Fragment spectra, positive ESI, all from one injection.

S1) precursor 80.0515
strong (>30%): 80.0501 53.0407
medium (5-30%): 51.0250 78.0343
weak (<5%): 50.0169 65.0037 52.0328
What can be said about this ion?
Ion formula C5H6N+; adduct and structure open. Eluted at 369 s.

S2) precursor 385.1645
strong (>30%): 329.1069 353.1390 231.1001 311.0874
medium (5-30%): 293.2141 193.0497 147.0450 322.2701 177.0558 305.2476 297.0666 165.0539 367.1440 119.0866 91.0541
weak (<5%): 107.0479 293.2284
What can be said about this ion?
Best ion formula, uncertain: C22H25O6+. This ion alone may not settle the call. Much of the strong signal is not assigned to this ion. Eluted at 369 s.

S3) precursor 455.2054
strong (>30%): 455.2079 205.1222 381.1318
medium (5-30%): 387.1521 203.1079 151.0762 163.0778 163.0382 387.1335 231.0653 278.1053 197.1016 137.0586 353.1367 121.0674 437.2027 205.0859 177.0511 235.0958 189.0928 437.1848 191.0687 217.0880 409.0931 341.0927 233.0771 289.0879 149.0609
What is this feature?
Best ion formula, uncertain: C26H31O7+. Eluted at 370 s.
Peak assignments: 137.0586 C8H9O2+; 149.0609 C9H9O2+; 151.0762 C9H11O2+; 163.0382 C9H7O3+; 191.0687 C11H11O3+; 197.1016 C7H17O6+; 203.1079 C13H15O2+; 205.0859 C12H13O3+; 205.1222 C13H17O2+; 231.0653 C13H11O4+; 235.0958 C13H15O4+; 353.1367 C21H21O5+; 381.1318 C22H21O6+ (loss of C4H10O); 455.2079 C26H31O7+ precursor

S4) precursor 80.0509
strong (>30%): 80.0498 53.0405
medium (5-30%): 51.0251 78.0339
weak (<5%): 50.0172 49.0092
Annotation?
Ion formula C5H6N+; adduct and structure open. Eluted at 370 s.

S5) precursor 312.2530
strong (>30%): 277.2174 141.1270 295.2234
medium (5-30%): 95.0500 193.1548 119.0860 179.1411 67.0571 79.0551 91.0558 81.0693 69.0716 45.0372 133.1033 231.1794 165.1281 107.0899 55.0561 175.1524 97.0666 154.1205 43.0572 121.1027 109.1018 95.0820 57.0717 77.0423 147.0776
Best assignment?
Best ion formula, uncertain: C18H34NO3+. Eluted at 370 s.
Peak assignments: 79.0551 C6H7+; 81.0693 C6H9+; 91.0558 C7H7+; 95.0500 C6H7O+; 109.1018 C8H13+; 119.0860 C9H11+; 121.1027 C9H13+; 141.1270 C9H17O+; 165.1281 C11H17O+; 179.1411 C12H19O+; 277.2174 C18H29O2+ (loss of H2O + NH3); 295.2234 C18H31O3+ (loss of NH3)

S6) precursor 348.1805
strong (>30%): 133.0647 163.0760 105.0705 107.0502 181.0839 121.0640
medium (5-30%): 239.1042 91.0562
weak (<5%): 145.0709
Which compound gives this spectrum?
C19H26NO5+; most likely C19H22O5 as [M+NH4]+. No structure assigned. Eluted at 370 s.
Chance of each structure for C19H22O5 [M+NH4]+: 0.10 OCC(O)COc1ccc(Cc2ccc(OCC3CO3)cc2)cc1; 0.90 not listed
Peak assignments: 105.0705 C8H9+; 107.0502 C7H7O+; 121.0640 C8H9O+; 133.0647 C9H9O+; 163.0760 C10H11O2+; 181.0839 C10H13O3+; 239.1042 C16H15O2+

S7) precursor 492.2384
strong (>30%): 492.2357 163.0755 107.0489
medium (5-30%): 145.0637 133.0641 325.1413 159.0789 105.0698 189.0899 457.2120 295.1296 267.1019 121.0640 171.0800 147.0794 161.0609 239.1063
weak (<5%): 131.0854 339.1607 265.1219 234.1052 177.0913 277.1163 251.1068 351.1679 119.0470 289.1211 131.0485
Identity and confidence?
C29H34NO6+; most likely C29H30O6 as [M+NH4]+. No structure assigned. Eluted at 371 s.
Chance of each structure for C29H30O6 [M+NH4]+: 0.09 c1ccc(OCC2CO2)c(Cc2cccc(Cc3ccccc3OCC3CO3)c2OCC2CO2)c1; 0.06 CC(c1ccc(OCC2CO2)cc1)(c1ccc(OCC2CO2)cc1)c1ccc(OCC2CO2)cc1; 0.04 c1cc(OCC2CO2)ccc1Cc1ccc(Cc2ccc(OCC3CO3)cc2)c(OCC2CO2)c1; 0.81 not listed
Peak assignments: 105.0698 C8H9+; 107.0489 C7H7O+; 121.0640 C8H9O+; 131.0485 C9H7O+; 131.0854 C10H11+; 133.0641 C9H9O+; 145.0637 C10H9O+; 147.0794 C10H11O+; 159.0789 C11H11O+; 161.0609 C10H9O2+; 163.0755 C10H11O2+; 171.0800 C12H11O+; 177.0913 C11H13O2+; 189.0899 C12H13O2+; 239.1063 C16H15O2+; 251.1068 C17H15O2+; 265.1219 C18H17O2+; 267.1019 C17H15O3+; 289.1211 C20H17O2+; 295.1296 C19H19O3+; 325.1413 C20H21O4+; 339.1607 C21H23O4+; 492.2357 C29H34NO6+ precursor

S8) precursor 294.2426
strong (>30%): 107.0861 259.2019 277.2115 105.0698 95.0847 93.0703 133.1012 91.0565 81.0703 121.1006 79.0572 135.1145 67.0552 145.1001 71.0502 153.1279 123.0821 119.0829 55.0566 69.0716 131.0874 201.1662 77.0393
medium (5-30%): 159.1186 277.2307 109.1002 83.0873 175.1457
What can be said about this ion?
Ion formula C18H32NO2+; adduct and structure open. Eluted at 373 s.

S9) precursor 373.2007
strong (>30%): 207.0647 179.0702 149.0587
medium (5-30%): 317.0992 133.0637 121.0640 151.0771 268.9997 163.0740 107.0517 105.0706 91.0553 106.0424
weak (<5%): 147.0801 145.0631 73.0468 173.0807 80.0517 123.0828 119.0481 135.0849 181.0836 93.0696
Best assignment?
Best ion formula, uncertain: C22H29O5+. Eluted at 373 s.
Peak assignments: 91.0553 C7H7+; 105.0706 C8H9+; 121.0640 C8H9O+; 133.0637 C9H9O+; 145.0631 C10H9O+; 147.0801 C10H11O+; 149.0587 C9H9O2+; 163.0740 C10H11O2+; 179.0702 C10H11O3+; 207.0647 C11H11O4+

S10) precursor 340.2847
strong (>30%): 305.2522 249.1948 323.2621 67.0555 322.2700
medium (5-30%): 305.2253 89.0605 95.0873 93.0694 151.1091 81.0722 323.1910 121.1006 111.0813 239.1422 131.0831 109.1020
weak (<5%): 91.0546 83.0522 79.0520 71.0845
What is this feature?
Ion formula C20H38NO3+; adduct and structure open. This scan alone may not settle the call. Eluted at 374 s.

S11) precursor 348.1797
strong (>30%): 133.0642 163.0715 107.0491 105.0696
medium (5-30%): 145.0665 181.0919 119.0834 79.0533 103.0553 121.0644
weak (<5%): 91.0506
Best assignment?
C19H26NO5+; most likely C19H22O5 as [M+NH4]+. No structure assigned. Eluted at 374 s.
Chance of each structure for C19H22O5 [M+NH4]+: 0.09 OCC(O)COc1ccc(Cc2ccc(OCC3CO3)cc2)cc1; 0.06 OCC(O)COc1ccccc1Cc1ccccc1OCC1CO1; 0.05 OCC(O)COc1ccccc1Cc1ccc(OCC2CO2)cc1; 0.80 not listed
Peak assignments: 79.0533 C6H7+; 103.0553 C8H7+; 105.0696 C8H9+; 107.0491 C7H7O+; 121.0644 C8H9O+; 133.0642 C9H9O+

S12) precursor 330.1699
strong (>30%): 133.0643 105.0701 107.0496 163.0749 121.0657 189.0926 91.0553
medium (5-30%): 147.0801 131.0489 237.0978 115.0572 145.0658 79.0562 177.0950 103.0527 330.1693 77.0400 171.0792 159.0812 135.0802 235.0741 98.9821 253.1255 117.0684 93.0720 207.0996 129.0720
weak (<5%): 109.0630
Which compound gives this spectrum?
[M+NH4]+ of C19H20O4; a weak lead is c1cc(OCC2CO2)ccc1Cc1ccc(OCC2CO2)cc1 or something close to it. Likely class: Benzene and substituted derivatives. Eluted at 374 s.
Chance of each structure for C19H20O4 [M+NH4]+: 0.30 c1cc(OCC2CO2)ccc1Cc1ccc(OCC2CO2)cc1; 0.12 c1ccc(OCC2CO2)c(Cc2ccccc2OCC2CO2)c1; 0.07 c1ccc(OCC2CO2)c(Cc2ccc(OCC3CO3)cc2)c1; 0.51 not listed
Peak assignments: 77.0400 C6H5+; 91.0553 C7H7+; 103.0527 C8H7+; 105.0701 C8H9+; 107.0496 C7H7O+; 109.0630 C7H9O+; 117.0684 C9H9+; 121.0657 C8H9O+; 131.0489 C9H7O+; 133.0643 C9H9O+; 135.0802 C9H11O+; 145.0658 C10H9O+; 147.0801 C10H11O+; 159.0812 C11H11O+; 163.0749 C10H11O2+; 171.0792 C12H11O+; 189.0926 C12H13O2+; 207.0996 C12H15O3+; 235.0741 C16H11O2+ (loss of C3H13NO2); 330.1693 C19H24NO4+ precursor

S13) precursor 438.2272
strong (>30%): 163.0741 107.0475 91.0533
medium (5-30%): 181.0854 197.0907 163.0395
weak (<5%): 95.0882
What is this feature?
Best ion formula, uncertain: C26H32NO5+. Eluted at 375 s.
Peak assignments: 91.0533 C7H7+; 107.0475 C7H7O+; 163.0395 C9H7O3+; 163.0741 C10H11O2+; 181.0854 C10H13O3+

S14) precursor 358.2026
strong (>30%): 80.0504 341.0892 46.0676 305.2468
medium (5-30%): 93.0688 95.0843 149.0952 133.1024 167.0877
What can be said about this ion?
Best ion formula, uncertain: C21H28NO4+. Eluted at 375 s.
Chance of each structure for C21H27NO4 [M+H]+: 0.11 CCCC(CC(=O)CC(=O)CCc1ccc(O)c(OC)c1)c1cc[nH]c1; 0.89 not listed
Peak assignments: 80.0504 C5H6N+; 93.0688 C7H9+; 95.0843 C7H11+; 133.1024 C10H13+; 149.0952 C10H13O+

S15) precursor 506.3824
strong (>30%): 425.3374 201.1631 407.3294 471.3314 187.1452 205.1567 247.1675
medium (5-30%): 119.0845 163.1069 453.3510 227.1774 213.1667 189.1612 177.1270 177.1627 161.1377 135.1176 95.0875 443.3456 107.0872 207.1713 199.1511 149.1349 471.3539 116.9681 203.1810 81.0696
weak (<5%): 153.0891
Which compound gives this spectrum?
C30H52NO5+; most likely C30H48O5 as [M+NH4]+. No structure assigned. Eluted at 375 s.
Chance of each structure for C30H48O5 [M+NH4]+: 0.30 euscaphic acid, CC1CCC2(C(=O)O)CCC3(C)C(=CCC4C5(C)CC(O)C(O)C(C)(C)C5CCC43C)C2C1(C)O; 0.18 Asiatic Acid, CC1CCC2(C(=O)O)CCC3(C)C(=CCC4C5(C)CC(O)C(O)C(C)(CO)C5CCC43C)C2C1C; 0.07 CC1C(O)CC2(C(=O)O)CCC3(C)C(=CCC4C5(C)CC(O)C(O)C(C)(C)C5CCC43C)C2C1C; 0.04 CC1CCC2(C(=O)O)CC(O)C3(C)C(=CCC4C5(C)CC(O)C(O)C(C)(C)C5CCC43C)C2C1C; 0.41 not listed
Peak assignments: 81.0696 C6H9+; 119.0845 C9H11+; 135.1176 C10H15+; 153.0891 C9H13O2+; 177.1270 C12H17O+; 177.1627 C13H21+; 201.1631 C15H21+; 203.1810 C15H23+; 205.1567 C14H21O+; 227.1774 C17H23+; 247.1675 C16H23O2+; 407.3294 C29H43O+ (loss of CH9NO4); 425.3374 C29H45O2+ (loss of CH7NO3)

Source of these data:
Source given for the study: unidentified soil organisms
Instrument: TripleTOF 5600
Material: soil
Method: positive mode, TripleTOF 5600
Title: Nitrogen deposition soil samples
